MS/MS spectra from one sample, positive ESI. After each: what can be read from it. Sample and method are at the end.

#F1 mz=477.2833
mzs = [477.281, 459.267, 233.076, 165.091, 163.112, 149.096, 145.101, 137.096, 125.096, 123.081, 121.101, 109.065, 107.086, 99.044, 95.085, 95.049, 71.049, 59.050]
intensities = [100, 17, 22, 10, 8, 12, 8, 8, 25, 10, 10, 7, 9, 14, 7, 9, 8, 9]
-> Ion formula probably C25H42NaO7+. This scan alone may not settle the call. Estimated probability 0.54. Retention 3.9 min.
Annotated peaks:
- 59.050 C3H7O+
- 71.049 C4H7O+
- 95.049 C6H7O+
- 95.085 C7H11+
- 99.044 C5H7O2+
- 107.086 C8H11+
- 109.065 C7H9O+
- 121.101 C9H13+
- 123.081 C8H11O+
- 125.096 C8H13O+
- 137.096 C9H13O+
- 145.101 C11H13+
- 149.096 C10H13O+
- 163.112 C11H15O+
- 165.091 C10H13O2+
- 477.281 C25H42NaO7+ (precursor)

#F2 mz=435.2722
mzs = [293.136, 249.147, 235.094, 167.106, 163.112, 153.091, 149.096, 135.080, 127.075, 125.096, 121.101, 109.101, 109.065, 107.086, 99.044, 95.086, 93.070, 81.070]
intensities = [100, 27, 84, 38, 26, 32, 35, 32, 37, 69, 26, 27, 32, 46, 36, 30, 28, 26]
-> Tentative formulas, best first: C23H40NaO6+ (96% of fragment height). Low-mass fragments fit 153.091 C9H13O2+, 149.096 C10H13O+, 135.080 C9H11O+, 127.075 C7H11O2+, 125.096 C8H13O+, 121.101 C9H13+, 109.101 C8H13+, 109.065 C7H9O+, 107.086 C8H11+, 99.044 C5H7O2+, 95.086 C7H11+, 93.070 C7H9+, 81.070 C6H9+. Retention 4.0 min.

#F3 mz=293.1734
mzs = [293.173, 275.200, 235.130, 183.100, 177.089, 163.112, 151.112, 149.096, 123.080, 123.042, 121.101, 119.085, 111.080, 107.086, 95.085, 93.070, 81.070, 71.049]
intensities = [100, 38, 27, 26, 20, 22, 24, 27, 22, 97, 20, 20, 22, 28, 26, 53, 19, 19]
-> Ion formula probably C17H25O4+. This scan alone may not settle the call. Estimated probability 0.77. Retention 4.0 min.
Annotated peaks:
- 71.049 C4H7O+
- 81.070 C6H9+
- 93.070 C7H9+
- 95.085 C7H11+
- 107.086 C8H11+
- 111.080 C7H11O+
- 119.085 C9H11+
- 121.101 C9H13+
- 123.080 C8H11O+
- 149.096 C10H13O+
- 151.112 C10H15O+
- 163.112 C11H15O+
- 293.173 C17H25O4+ (precursor)

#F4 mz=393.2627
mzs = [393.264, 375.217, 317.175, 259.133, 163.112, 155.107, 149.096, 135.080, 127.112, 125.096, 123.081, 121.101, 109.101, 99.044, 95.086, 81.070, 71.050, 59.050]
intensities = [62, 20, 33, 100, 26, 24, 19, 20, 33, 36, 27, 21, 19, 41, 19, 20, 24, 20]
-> Ion formula probably C23H37O5+. Another ion of the same compound would help confirm this. Estimated probability 0.85. Retention 4.0 min.
Annotated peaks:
- 59.050 C3H7O+
- 71.050 C4H7O+
- 81.070 C6H9+
- 95.086 C7H11+
- 99.044 C5H7O2+
- 109.101 C8H13+
- 121.101 C9H13+
- 123.081 C8H11O+
- 125.096 C8H13O+
- 127.112 C8H15O+
- 135.080 C9H11O+
- 149.096 C10H13O+
- 155.107 C9H15O2+
- 163.112 C11H15O+
- 393.264 C23H37O5+ (precursor)

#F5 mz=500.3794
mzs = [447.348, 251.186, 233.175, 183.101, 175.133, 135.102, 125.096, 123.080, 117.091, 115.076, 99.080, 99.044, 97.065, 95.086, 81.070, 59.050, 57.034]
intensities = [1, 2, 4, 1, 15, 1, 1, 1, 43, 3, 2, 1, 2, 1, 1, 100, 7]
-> Likely PPG (8), CC(O)COC(C)COC(C)COC(C)COC(C)COC(C)COC(C)COC(C)CO (C24H50O9, [M+NH4]+). Estimated probability 0.72. Retention 4.0 min.
Annotated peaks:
- 57.034 C3H5O+
- 59.050 C3H7O+
- 117.091 C6H13O2+
- 175.133 C9H19O3+
- 233.175 C12H25O4+
Possible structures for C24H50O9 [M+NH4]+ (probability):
- PPG (8), CC(O)COC(C)COC(C)COC(C)COC(C)COC(C)COC(C)COC(C)CO (72%)
- CC(O)COC(C)COC(C)COC(C)COCC(C)OCC(C)OCC(C)OCC(C)O (6%)
- none of these (22%)

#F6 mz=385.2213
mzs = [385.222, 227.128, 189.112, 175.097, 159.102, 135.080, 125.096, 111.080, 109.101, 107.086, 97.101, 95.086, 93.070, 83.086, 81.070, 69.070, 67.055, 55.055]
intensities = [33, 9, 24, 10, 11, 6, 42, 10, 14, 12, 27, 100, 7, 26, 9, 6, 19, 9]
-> Ion formula probably C20H33O7+. Another ion of the same compound would help confirm this. Estimated probability 0.69. Retention 4.0 min.
Annotated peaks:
- 55.055 C4H7+
- 67.055 C5H7+
- 69.070 C5H9+
- 81.070 C6H9+
- 83.086 C6H11+
- 93.070 C7H9+
- 95.086 C7H11+
- 97.101 C7H13+
- 107.086 C8H11+
- 109.101 C8H13+
- 111.080 C7H11O+
- 125.096 C8H13O+
- 135.080 C9H11O+
- 159.102 C8H15O3+
- 175.097 C8H15O4+
- 189.112 C9H17O4+
- 227.128 C12H19O4+
- 385.222 C20H33O7+ (precursor)

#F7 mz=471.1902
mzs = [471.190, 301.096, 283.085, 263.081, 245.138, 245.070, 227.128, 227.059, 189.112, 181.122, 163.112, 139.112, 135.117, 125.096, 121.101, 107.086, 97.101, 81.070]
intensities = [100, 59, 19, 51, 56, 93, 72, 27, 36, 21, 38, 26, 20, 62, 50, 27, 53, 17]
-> Tentative formulas, best first: C19H37O9P2+ (100% of fragment height); C20H31N4O7S+ (100% of fragment height). Low-mass fragments fit 163.112 C11H15O+, 139.112 C9H15O+, 135.117 C10H15+, 125.096 C8H13O+, 121.101 C9H13+, 107.086 C8H11+, 97.101 C7H13+, 81.070 C6H9+. Retention 4.0 min.

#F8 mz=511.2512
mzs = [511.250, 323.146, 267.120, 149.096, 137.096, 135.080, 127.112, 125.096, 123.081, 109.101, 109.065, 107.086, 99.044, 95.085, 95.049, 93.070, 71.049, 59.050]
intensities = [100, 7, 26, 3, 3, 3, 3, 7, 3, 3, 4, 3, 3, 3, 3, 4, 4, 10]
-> Ion formula probably C24H40NaO10+. Estimated probability 0.72. Retention 4.0 min.
Annotated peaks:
- 59.050 C3H7O+
- 71.049 C4H7O+
- 93.070 C7H9+
- 95.049 C6H7O+
- 95.085 C7H11+
- 99.044 C5H7O2+
- 107.086 C8H11+
- 109.065 C7H9O+
- 109.101 C8H13+
- 123.081 C8H11O+
- 125.096 C8H13O+
- 127.112 C8H15O+
- 135.080 C9H11O+
- 137.096 C9H13O+
- 149.096 C10H13O+
- 267.120 C12H20NaO5+
- 323.146 C15H24NaO6+
- 511.250 C24H40NaO10+ (precursor)

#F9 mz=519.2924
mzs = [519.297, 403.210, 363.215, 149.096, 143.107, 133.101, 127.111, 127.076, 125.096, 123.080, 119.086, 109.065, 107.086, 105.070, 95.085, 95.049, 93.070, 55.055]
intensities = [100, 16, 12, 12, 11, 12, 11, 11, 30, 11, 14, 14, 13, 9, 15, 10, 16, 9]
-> Tentative formulas, best first: C27H44NaO8+ (82% of fragment height). Low-mass fragments fit 149.096 C10H13O+, 133.101 C10H13+, 127.111 C8H15O+, 127.076 C7H11O2+, 125.096 C8H13O+, 123.080 C8H11O+, 119.086 C9H11+, 109.065 C7H9O+, 107.086 C8H11+, 105.070 C8H9+, 95.085 C7H11+, 95.049 C6H7O+, 93.070 C7H9+. Retention 4.0 min.

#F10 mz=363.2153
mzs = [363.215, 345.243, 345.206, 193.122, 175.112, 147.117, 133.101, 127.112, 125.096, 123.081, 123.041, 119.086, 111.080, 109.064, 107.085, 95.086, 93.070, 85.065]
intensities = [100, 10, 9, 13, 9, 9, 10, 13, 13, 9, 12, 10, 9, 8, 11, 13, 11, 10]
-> Ion formula probably C21H31O5+. Estimated probability 0.74. Retention 4.0 min.
Annotated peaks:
- 85.065 C5H9O+
- 93.070 C7H9+
- 95.086 C7H11+
- 107.085 C8H11+
- 109.064 C7H9O+
- 111.080 C7H11O+
- 119.086 C9H11+
- 123.081 C8H11O+
- 125.096 C8H13O+
- 127.112 C8H15O+
- 133.101 C10H13+
- 147.117 C11H15+
- 175.112 C12H15O+
- 193.122 C12H17O2+
- 345.206 C21H29O4+ (loss of H2O)
- 363.215 C21H31O5+ (precursor)

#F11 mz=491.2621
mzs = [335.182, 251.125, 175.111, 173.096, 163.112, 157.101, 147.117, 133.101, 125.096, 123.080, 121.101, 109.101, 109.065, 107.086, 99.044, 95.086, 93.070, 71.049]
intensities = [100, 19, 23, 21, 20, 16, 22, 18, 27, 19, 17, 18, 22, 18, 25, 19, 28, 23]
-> Ion formula probably C25H40NaO8+. This scan alone may not settle the call. Estimated probability 0.71. Retention 4.0 min.
Annotated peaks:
- 71.049 C4H7O+
- 93.070 C7H9+
- 95.086 C7H11+
- 99.044 C5H7O2+
- 107.086 C8H11+
- 109.065 C7H9O+
- 109.101 C8H13+
- 121.101 C9H13+
- 123.080 C8H11O+
- 125.096 C8H13O+
- 133.101 C10H13+
- 147.117 C11H15+
- 157.101 C12H13+
- 163.112 C11H15O+
- 173.096 C12H13O+
- 175.111 C12H15O+
- 251.125 C12H20NaO4+
- 335.182 C17H28NaO5+

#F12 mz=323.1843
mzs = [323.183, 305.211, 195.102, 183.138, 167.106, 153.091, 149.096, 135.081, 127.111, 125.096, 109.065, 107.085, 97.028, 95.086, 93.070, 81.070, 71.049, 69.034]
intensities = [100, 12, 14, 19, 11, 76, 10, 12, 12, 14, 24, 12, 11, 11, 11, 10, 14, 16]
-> Tentative formulas, best first: C18H27O5+ (95% of fragment height). Assuming C18H27O5+: main product ions: 195.102 C11H15O3+, 183.138 C11H19O2+, 167.106 C10H15O2+, 153.091 C9H13O2+, 149.096 C10H13O+, 135.081 C9H11O+, 127.111 C8H15O+, 125.096 C8H13O+, 109.065 C7H9O+, 107.085 C8H11+, 97.028 C5H5O2+, 95.086 C7H11+, 93.070 C7H9+, 81.070 C6H9+, 71.049 C4H7O+, 69.034 C4H5O+. Retention 4.0 min.

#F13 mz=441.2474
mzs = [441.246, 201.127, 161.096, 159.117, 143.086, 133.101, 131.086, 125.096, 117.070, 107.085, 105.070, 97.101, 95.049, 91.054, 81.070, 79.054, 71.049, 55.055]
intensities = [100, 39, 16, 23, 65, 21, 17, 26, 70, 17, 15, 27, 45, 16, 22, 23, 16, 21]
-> Ion formula probably C21H38NaO8+. Another ion of the same compound would help confirm this. Estimated probability 0.71. Retention 4.1 min.
Annotated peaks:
- 55.055 C4H7+
- 71.049 C4H7O+
- 79.054 C6H7+
- 81.070 C6H9+
- 91.054 C7H7+
- 95.049 C6H7O+
- 97.101 C7H13+
- 105.070 C8H9+
- 107.085 C8H11+
- 117.070 C9H9+
- 125.096 C8H13O+
- 131.086 C10H11+
- 133.101 C10H13+
- 143.086 C11H11+
- 159.117 C12H15+
- 161.096 C11H13O+
- 201.127 C14H17O+
- 441.246 C21H38NaO8+ (precursor)

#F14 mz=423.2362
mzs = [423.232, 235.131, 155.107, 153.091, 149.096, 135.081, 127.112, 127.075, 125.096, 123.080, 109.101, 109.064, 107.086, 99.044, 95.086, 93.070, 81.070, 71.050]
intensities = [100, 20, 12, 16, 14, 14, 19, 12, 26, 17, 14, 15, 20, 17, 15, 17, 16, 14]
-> Low-mass fragments fit 155.107 C9H15O2+, 153.091 C9H13O2+, 149.096 C10H13O+, 135.081 C9H11O+, 127.112 C8H15O+, 127.075 C7H11O2+, 125.096 C8H13O+, 123.080 C8H11O+, 109.101 C8H13+, 109.064 C7H9O+, 107.086 C8H11+, 99.044 C5H7O2+, 95.086 C7H11+, 93.070 C7H9+, 81.070 C6H9+, 71.050 C4H7O+. Retention 4.1 min.

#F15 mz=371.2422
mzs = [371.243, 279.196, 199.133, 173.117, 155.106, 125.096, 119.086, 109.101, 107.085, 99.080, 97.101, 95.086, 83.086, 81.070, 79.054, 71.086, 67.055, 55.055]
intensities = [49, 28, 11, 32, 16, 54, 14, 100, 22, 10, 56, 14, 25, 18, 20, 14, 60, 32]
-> Ion C20H35O6+, likely [M+H]+ of C20H34O6; structure open. This scan alone may not settle the call. Estimated probability 0.75. Retention 4.1 min.
Annotated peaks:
- 55.055 C4H7+
- 67.055 C5H7+
- 71.086 C5H11+
- 79.054 C6H7+
- 81.070 C6H9+
- 83.086 C6H11+
- 95.086 C7H11+
- 97.101 C7H13+
- 99.080 C6H11O+
- 107.085 C8H11+
- 109.101 C8H13+
- 119.086 C9H11+
- 125.096 C8H13O+
- 155.106 C9H15O2+
- 173.117 C9H17O3+
- 199.133 C11H19O3+
- 279.196 C17H27O3+ (loss of C3H8O3)
- 371.243 C20H35O6+ (precursor)

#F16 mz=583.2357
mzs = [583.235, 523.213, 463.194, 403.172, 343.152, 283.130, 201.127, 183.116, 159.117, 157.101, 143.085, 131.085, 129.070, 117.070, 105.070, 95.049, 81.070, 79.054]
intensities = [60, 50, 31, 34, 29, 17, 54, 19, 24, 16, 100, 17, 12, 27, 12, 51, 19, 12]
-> Ion formula probably C26H40NaO13+. Estimated probability 0.74. Retention 4.1 min.
Annotated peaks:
- 79.054 C6H7+
- 81.070 C6H9+
- 95.049 C6H7O+
- 105.070 C8H9+
- 117.070 C9H9+
- 129.070 C10H9+
- 131.085 C10H11+
- 143.085 C11H11+
- 157.101 C12H13+
- 159.117 C12H15+
- 183.116 C14H15+
- 201.127 C14H17O+
- 283.130 C16H20NaO3+
- 343.152 C18H24NaO5+
- 403.172 C20H28NaO7+
- 463.194 C22H32NaO9+
- 583.235 C26H40NaO13+ (precursor)

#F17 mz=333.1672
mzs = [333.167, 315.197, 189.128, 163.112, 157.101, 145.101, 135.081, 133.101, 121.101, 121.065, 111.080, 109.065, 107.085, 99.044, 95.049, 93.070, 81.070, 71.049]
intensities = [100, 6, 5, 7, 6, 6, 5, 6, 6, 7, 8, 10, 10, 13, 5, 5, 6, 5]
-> Ion C17H26NaO5+, likely [M+Na]+ of C17H26O5; structure open. Estimated probability 0.74. Retention 4.1 min.
Annotated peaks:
- 71.049 C4H7O+
- 81.070 C6H9+
- 93.070 C7H9+
- 95.049 C6H7O+
- 99.044 C5H7O2+
- 107.085 C8H11+
- 109.065 C7H9O+
- 111.080 C7H11O+
- 121.065 C8H9O+
- 121.101 C9H13+
- 133.101 C10H13+
- 135.081 C9H11O+
- 145.101 C11H13+
- 157.101 C12H13+
- 163.112 C11H15O+
- 189.128 C13H17O+
- 333.167 C17H26NaO5+ (precursor)

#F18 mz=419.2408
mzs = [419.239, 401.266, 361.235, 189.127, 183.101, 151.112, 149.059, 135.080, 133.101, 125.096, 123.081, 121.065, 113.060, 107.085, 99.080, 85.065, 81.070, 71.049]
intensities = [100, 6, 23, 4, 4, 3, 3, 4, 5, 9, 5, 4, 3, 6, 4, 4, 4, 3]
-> Ion C22H36NaO6+, likely [M+Na]+ of C22H36O6; structure open. Estimated probability 0.77. Retention 4.1 min.
Annotated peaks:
- 71.049 C4H7O+
- 81.070 C6H9+
- 85.065 C5H9O+
- 99.080 C6H11O+
- 107.085 C8H11+
- 113.060 C6H9O2+
- 121.065 C8H9O+
- 123.081 C8H11O+
- 125.096 C8H13O+
- 133.101 C10H13+
- 135.080 C9H11O+
- 149.059 C9H9O2+
- 151.112 C10H15O+
- 183.101 C10H15O3+
- 189.127 C13H17O+
- 361.235 C20H34NaO4+ (loss of C2H2O2)
- 419.239 C22H36NaO6+ (precursor)
Possible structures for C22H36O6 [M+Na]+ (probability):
- 10-Hydroxy-18-methoxybetaenone, CCC(C)C1C(C)(O)C(=O)C2(O)CC(C)(O)CC(C)C2C1(C)C(=O)C=COC (7%)
- CCC1OC(=O)C(C)C(O)C(C)C2OC3(OC1(C)C=C3C)C(C)CC2(C)OC (6%)
- none of these (87%)

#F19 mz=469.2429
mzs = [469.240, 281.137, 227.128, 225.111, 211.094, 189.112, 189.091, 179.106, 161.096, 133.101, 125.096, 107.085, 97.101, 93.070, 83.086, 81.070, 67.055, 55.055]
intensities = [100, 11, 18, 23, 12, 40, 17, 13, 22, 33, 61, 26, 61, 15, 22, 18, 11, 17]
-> Tentative formulas, best first: C24H37O9+ (83% of fragment height). The first would be C24H36O9 as [M+H]+. Assuming C24H37O9+: fragment formulas: 227.128 C12H19O4+, 225.111 C12H17O4+, 189.112 C9H17O4+, 189.091 C12H13O2+, 179.106 C11H15O2+, 161.096 C11H13O+, 133.101 C10H13+, 125.096 C8H13O+, 107.085 C8H11+, 97.101 C7H13+, 93.070 C7H9+, 83.086 C6H11+, 81.070 C6H9+, 67.055 C5H7+, 55.055 C4H7+. Retention 4.1 min.

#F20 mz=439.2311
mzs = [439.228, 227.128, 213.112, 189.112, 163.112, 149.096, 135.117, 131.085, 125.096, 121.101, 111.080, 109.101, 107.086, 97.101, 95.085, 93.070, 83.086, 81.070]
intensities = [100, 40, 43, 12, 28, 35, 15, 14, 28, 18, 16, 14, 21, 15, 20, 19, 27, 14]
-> Ion formula probably C21H36NaO8+. This scan alone may not settle the call. Estimated probability 0.67. Retention 4.1 min.
Annotated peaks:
- 81.070 C6H9+
- 83.086 C6H11+
- 93.070 C7H9+
- 95.085 C7H11+
- 97.101 C7H13+
- 107.086 C8H11+
- 109.101 C8H13+
- 111.080 C7H11O+
- 121.101 C9H13+
- 125.096 C8H13O+
- 131.085 C10H11+
- 135.117 C10H15+
- 149.096 C10H13O+
- 163.112 C11H15O+
- 189.112 C9H17O4+
- 213.112 C11H17O4+
- 227.128 C12H19O4+
- 439.228 C21H36NaO8+ (precursor)

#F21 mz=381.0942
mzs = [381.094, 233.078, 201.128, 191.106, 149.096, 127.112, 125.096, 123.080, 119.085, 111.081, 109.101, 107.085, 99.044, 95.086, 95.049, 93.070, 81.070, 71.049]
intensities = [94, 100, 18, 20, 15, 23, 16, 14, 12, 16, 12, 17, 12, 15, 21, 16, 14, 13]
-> Ion C19H18NaO7+, likely [M+Na]+ of C19H18O7; structure open. Estimated probability 0.75. Retention 4.1 min.
Annotated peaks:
- 71.049 C4H7O+
- 81.070 C6H9+
- 93.070 C7H9+
- 95.049 C6H7O+
- 95.086 C7H11+
- 99.044 C5H7O2+
- 107.085 C8H11+
- 109.101 C8H13+
- 111.081 C7H11O+
- 119.085 C9H11+
- 123.080 C8H11O+
- 125.096 C8H13O+
- 149.096 C10H13O+
- 191.106 C12H15O2+
- 233.078 C11H14NaO4+
- 381.094 C19H18NaO7+ (precursor)

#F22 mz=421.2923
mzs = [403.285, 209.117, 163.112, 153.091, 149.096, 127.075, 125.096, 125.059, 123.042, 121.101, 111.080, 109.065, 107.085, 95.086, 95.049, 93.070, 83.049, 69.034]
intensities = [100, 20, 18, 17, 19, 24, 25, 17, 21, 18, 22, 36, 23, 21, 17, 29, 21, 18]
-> Low-mass fragments fit 163.112 C11H15O+, 127.075 C7H11O2+, 125.096 C8H13O+, 125.059 C7H9O2+, 121.101 C9H13+, 111.080 C7H11O+, 109.065 C7H9O+, 107.085 C8H11+, 95.086 C7H11+, 95.049 C6H7O+, 93.070 C7H9+, 83.049 C5H7O+, 69.034 C4H5O+. Retention 4.1 min.

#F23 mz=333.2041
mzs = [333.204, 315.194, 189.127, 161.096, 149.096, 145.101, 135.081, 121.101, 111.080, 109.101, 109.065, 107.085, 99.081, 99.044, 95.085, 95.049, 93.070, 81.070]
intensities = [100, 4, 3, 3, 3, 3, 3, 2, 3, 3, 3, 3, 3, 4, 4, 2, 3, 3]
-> Ion formula probably C18H30NaO4+. This scan alone may not settle the call. Estimated probability 0.77. Retention 4.1 min.
Annotated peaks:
- 81.070 C6H9+
- 93.070 C7H9+
- 95.049 C6H7O+
- 95.085 C7H11+
- 99.044 C5H7O2+
- 99.081 C6H11O+
- 107.085 C8H11+
- 109.065 C7H9O+
- 109.101 C8H13+
- 111.080 C7H11O+
- 121.101 C9H13+
- 135.081 C9H11O+
- 145.101 C11H13+
- 149.096 C10H13O+
- 161.096 C11H13O+
- 189.127 C13H17O+
- 333.204 C18H30NaO4+ (precursor)

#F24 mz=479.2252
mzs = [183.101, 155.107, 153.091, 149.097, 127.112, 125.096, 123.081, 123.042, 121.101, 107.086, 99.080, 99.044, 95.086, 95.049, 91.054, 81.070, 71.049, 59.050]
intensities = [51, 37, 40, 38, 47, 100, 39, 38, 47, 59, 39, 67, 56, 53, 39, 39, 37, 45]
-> Tentative formulas, best first: C23H36NaO9+ (100% of fragment height). Low-mass fragments fit 155.107 C9H15O2+, 149.097 C10H13O+, 127.112 C8H15O+, 125.096 C8H13O+, 123.081 C8H11O+, 121.101 C9H13+, 107.086 C8H11+, 99.080 C6H11O+, 99.044 C5H7O2+, 95.086 C7H11+, 95.049 C6H7O+, 91.054 C7H7+, 81.070 C6H9+, 71.049 C4H7O+, 59.050 C3H7O+. Possible markers: 91.054 (benzyl or tropylium). Retention 4.2 min.

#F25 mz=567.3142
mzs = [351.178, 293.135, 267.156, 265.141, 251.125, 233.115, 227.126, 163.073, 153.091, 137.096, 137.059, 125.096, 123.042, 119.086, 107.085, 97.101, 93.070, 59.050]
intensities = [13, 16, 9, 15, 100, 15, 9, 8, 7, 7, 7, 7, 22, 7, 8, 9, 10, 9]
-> Ion formula probably C28H48NaO10+. Estimated probability 0.51. Retention 4.2 min.
Annotated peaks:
- 59.050 C3H7O+
- 93.070 C7H9+
- 97.101 C7H13+
- 107.085 C8H11+
- 119.086 C9H11+
- 123.042 C5H8NaO2+
- 125.096 C8H13O+
- 137.059 C8H9O2+
- 137.096 C9H13O+
- 153.091 C9H13O2+
- 163.073 C8H12NaO2+
- 227.126 C10H20NaO4+
- 233.115 C12H18NaO3+
- 251.125 C12H20NaO4+
- 265.141 C13H22NaO4+
- 267.156 C13H24NaO4+
- 293.135 C14H22NaO5+
- 351.178 C17H28NaO6+

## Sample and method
Organism or sample type: Homo sapiens
MS platform: Q Exactive
Study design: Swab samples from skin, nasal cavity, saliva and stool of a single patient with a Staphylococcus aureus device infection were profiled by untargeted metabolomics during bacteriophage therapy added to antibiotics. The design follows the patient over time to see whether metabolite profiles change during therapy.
Sample: extract: ethanol-water (1:1); time: day 4; treatment: bacteriophage therapy with antibiotics; material: nasal cavity swab; clinical group: Staphylococcus aureus device infection; method: C18 reverse phase, positive ESI, Q Exactive
Project: Bacteriophage
